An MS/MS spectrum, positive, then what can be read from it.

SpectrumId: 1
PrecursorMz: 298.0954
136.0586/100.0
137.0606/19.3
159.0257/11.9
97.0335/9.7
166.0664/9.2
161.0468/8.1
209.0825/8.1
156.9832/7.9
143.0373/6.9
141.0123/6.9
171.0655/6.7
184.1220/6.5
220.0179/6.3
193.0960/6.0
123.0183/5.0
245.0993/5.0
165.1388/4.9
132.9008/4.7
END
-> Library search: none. No confident formula. RT 1.0 min.

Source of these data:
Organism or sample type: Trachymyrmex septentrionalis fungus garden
Instrument: maXis
Study design: Fungus garden extracts from Trachymyrmex septentrionalis ant colonies were profiled by LC-MS/MS to test an ion identity networking workflow. The design is observational across colonies, with methanol blanks and a standard mix.
This injection: extract: dichloromethane-methanol 2:1; latitude and longitude as deposited: 34.92 N, 79.35 W; material: fungus garden; method: reverse phase C18, ESI positive, maXis Q-TOF
Data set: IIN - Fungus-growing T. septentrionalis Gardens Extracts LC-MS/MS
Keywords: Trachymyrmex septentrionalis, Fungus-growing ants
